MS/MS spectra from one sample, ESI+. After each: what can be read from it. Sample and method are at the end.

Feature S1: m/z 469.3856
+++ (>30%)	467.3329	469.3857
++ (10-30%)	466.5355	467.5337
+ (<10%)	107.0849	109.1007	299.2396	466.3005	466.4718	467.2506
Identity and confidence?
Best ion formula, uncertain: C26H54NaO5+. This ion alone may not settle the call. Retention time: 513 s.

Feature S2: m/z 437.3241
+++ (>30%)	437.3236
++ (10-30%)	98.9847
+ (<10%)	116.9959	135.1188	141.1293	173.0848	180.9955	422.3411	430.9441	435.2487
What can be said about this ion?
Best ion formula, uncertain: C24H46NaO5+. This ion alone may not settle the call. Retention time: 465 s.

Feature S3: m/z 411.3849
+++ (>30%)	109.1016 [C8H13+]
++ (10-30%)	110.1042	127.1118 [C8H15O+]
+ (<10%)	81.0714	123.1204	221.8278	267.2715	291.1956	393.3509	409.3229
Annotation?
Likely formula C26H50O3 ([M+H]+, ion C26H51O3+). This scan alone may not settle the call. Retention time: 501 s.
Ranked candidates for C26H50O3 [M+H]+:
4-(oxolan-2-yl)butan-2-yl octadecanoate, CCCCCCCCCCCCCCCCCC(=O)OC(C)CCC1CCCO1, p=13%
octyl (Z,12R)-12-hydroxyoctadec-9-enoate, CCCCCCCCOC(=O)CCCCCCCC=CCC(O)CCCCCC, p=3%
not listed, p=84%

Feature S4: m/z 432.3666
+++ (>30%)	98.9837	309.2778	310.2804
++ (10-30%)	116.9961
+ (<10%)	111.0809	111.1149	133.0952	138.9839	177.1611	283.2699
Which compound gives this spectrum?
Best ion formula, uncertain: C24H50NO5+. This ion alone may not settle the call. Much of the strong signal is not assigned to this ion. Retention time: 465 s.

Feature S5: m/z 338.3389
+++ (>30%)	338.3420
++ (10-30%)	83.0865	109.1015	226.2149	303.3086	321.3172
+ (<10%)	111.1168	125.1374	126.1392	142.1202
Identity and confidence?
Fragments with one fitting formula: 111.1168 C8H15+, 109.1015 C8H13+. No confident formula. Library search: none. Retention time: 504 s.

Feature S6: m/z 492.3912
+++ (>30%)	311.2948 [C20H39O2+]	312.2995
+ (<10%)	163.0960 [C7H15O4+]	311.2378	312.2628	475.3747	476.3637	477.3739
Identity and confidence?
Best ion formula, uncertain: C26H54NO7+. This ion alone may not settle the call. Retention time: 481 s.

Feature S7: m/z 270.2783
+++ (>30%)	270.2795 [C17H36NO+ precursor]
+ (<10%)	84.0825	85.1019 [C6H13+]	123.1157 [C9H15+]	135.1156 [C10H15+]	211.1735
What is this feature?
Best ion formula, uncertain: C17H36NO+. This scan alone may not settle the call. Retention time: 488 s.

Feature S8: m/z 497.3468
+++ (>30%)	311.2952 [C20H39O2+]	497.3439 [C26H50NaO7+ precursor]
++ (10-30%)	89.0601	133.0855	494.5671
+ (<10%)	177.1125	312.3009	494.3148	494.8223	495.5648
Annotation?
Best ion formula, uncertain: C26H50NaO7+. Retention time: 472 s.

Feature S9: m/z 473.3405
+++ (>30%)	133.0865	311.2942 [C20H39O2+]
++ (10-30%)	89.0606	177.1104	312.2969
+ (<10%)	87.0460	102.0687	227.1992 [C14H27O2+]	313.2935	471.3412
What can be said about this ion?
[M+Na]+ of C31H46O2; a weak lead is Phylloquinone, CC(=CCC1=C(C)C(=O)c2ccccc2C1=O)CCCC(C)CCCC(C)CCCC(C)C or something close to it. This scan alone may not settle the call. Retention time: 475 s.
Ranked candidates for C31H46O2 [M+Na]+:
Phylloquinone, CC(=CCC1=C(C)C(=O)c2ccccc2C1=O)CCCC(C)CCCC(C)CCCC(C)C, p=53%
not listed, p=47%

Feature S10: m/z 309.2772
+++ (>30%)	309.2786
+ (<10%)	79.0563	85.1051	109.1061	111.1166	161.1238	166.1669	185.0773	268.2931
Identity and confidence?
Best ion formula, uncertain: C20H37O2+. This scan alone may not settle the call. Retention time: 461 s.

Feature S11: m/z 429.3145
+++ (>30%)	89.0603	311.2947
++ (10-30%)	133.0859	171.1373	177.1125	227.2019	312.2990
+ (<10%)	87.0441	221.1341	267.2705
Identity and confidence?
Fragments with one fitting formula: 89.0603 C4H9O2+, 87.0441 C4H7O2+. Possible markers: 89.0603 (polyethylene glycol unit). No confident formula. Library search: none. Retention time: 478 s.

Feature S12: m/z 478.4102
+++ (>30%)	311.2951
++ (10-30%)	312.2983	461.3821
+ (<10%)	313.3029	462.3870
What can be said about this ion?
Ion formula C26H56NO6+; adduct and structure open. Much of the strong signal is not assigned to this ion. Retention time: 490 s.

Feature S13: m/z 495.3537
+++ (>30%)	311.2952 [C20H39O2+]
++ (10-30%)	89.0609	133.0867	177.1133	312.3012
+ (<10%)	87.0447	171.1376 [C10H19O2+]	199.1226	199.1729	221.1399
What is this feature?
Best ion formula, uncertain: C24H52N2O6P+. This scan alone may not settle the call. Retention time: 473 s.

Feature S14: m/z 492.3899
+++ (>30%)	311.2948 [C20H39O2+]	312.2992
+ (<10%)	85.1042	98.9843	99.0778	107.0859	290.3407	310.8502	374.3348	435.3720
Identity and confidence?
Best ion formula, uncertain: C26H54NO7+. This ion alone may not settle the call. Retention time: 483 s.

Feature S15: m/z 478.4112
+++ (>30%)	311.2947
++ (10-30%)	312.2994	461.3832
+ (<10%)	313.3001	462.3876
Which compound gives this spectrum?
Ion formula C26H56NO6+; adduct and structure open. Much of the strong signal is not assigned to this ion. Retention time: 489 s.

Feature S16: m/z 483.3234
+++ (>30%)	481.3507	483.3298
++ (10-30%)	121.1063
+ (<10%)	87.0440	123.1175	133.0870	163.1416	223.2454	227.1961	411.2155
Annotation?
Fragments with one fitting formula: 123.1175 C9H15+, 87.0440 C4H7O2+. No confident formula. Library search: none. Retention time: 466 s.

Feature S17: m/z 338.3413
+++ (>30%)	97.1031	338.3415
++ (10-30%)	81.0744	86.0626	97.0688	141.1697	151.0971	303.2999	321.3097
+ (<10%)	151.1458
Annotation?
Best ion formula, uncertain: C22H44NO+. Retention time: 500 s.

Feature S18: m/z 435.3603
+++ (>30%)	98.9843 [H4O4P+]
++ (10-30%)	116.9961
+ (<10%)	133.0125	175.1038	197.0020	198.9875	199.1710	267.1745	281.0772	416.7908
Which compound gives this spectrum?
Tentatively Tris(2-ethylhexyl)phosphate, CCCCC(CC)COP(=O)(OCC(CC)CCCC)OCC(CC)CCCC (C24H51O4P, [M+H]+). Class: Organic phosphoric acids and derivatives. Retention time: 511 s.
Ranked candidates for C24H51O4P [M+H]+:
Tris(2-ethylhexyl)phosphate, CCCCC(CC)COP(=O)(OCC(CC)CCCC)OCC(CC)CCCC, p=67%
dodecyl dihexyl phosphate, CCCCCCCCCCCCOP(=O)(OCCCCCC)OCCCCCC, p=5%
not listed, p=28%

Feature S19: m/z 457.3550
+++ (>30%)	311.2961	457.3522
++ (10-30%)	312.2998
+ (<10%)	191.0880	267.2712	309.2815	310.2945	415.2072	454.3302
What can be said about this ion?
Best ion formula, uncertain: C26H49O6+. This scan alone may not settle the call. Retention time: 484 s.

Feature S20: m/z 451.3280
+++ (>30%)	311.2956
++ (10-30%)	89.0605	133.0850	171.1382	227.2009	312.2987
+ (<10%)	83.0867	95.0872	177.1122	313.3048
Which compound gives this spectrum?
Fragments with one fitting formula: 171.1382 C10H19O2+, 89.0605 C4H9O2+. Possible markers: 89.0605 (polyethylene glycol unit). Tentative formulas, best first: C23H47O8+ (score 0.25, explains 54%). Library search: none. Retention time: 476 s.

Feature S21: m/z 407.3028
+++ (>30%)	89.0595 [C4H9O2+]	133.0858	311.2947 [C20H39O2+]
++ (10-30%)	111.1185	177.1072	227.2005 [C14H27O2+]	267.2677 [C18H35O+]	312.2988
+ (<10%)	109.1000 [C8H13+]	134.0869
What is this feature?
Best ion formula, uncertain: C21H43O7+. This scan alone may not settle the call. Retention time: 480 s.

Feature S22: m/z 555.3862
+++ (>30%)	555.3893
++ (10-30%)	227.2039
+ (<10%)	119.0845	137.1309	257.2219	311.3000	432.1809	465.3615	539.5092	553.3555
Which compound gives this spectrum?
Fragments with one fitting formula: 119.0845 C9H11+. No confident formula. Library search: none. Retention time: 513 s.

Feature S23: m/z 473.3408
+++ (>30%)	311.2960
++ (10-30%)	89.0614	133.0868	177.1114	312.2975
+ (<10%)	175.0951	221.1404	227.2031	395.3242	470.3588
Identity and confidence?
Best ion formula, uncertain: C31H46NaO2+. This scan alone may not settle the call. Retention time: 474 s.

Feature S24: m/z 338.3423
+++ (>30%)	338.3420 [C22H44NO+ precursor]
++ (10-30%)	303.3052 [C22H39+]	321.3151 [C22H41O+]
+ (<10%)	83.0851 [C6H11+]	95.0867	97.1017 [C7H13+]	109.1038	114.0912 [C6H12NO+]	135.1152	142.1225 [C8H16NO+]
What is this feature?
Probably FA 22:1 amide, C22H43NO, as [M+H]+. Retention time: 501 s.

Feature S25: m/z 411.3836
+++ (>30%)	109.1015 [C8H13+]
++ (10-30%)	127.1091
+ (<10%)	83.0861 [C6H11+]	87.0443 [C4H7O2+]	96.0868	110.1004	125.1306	171.1390	225.0929	393.3814
What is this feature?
Likely formula C26H50O3 ([M+H]+, ion C26H51O3+). This scan alone may not settle the call. Retention time: 502 s.

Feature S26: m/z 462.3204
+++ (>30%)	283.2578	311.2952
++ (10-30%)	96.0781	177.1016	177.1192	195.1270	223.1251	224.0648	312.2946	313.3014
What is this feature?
Best ion formula, uncertain: C27H44NO5+. Retention time: 478 s.

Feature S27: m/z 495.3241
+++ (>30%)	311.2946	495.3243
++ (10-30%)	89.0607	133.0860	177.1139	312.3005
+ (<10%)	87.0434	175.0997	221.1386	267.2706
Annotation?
Fragments with one fitting formula: 87.0434 C4H7O2+. No confident formula. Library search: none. Retention time: 475 s.

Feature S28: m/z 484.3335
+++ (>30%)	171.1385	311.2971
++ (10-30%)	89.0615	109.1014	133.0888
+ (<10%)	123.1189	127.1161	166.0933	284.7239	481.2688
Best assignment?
Fragments with one fitting formula: 171.1385 C10H19O2+, 109.1014 C8H13+. No confident formula. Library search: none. Retention time: 473 s.

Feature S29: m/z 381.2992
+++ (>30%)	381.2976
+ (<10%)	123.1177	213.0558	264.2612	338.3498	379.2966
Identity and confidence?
Best ion formula, uncertain: C21H42NaO4+. This ion alone may not settle the call. Retention time: 466 s.

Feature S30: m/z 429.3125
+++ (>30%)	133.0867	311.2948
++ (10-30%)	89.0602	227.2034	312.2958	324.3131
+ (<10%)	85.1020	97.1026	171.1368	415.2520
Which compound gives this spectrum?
Best ion formula, uncertain: C26H41N2O3+. This scan alone may not settle the call. Retention time: 477 s.

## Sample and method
Species: Homo sapiens
Instrument: maXis impact HD
Material: stool (fecal swab)
Extract: 90% ethanol-water
Method: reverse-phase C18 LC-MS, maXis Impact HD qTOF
Title: American Gut Phase 1 - Metabolomics
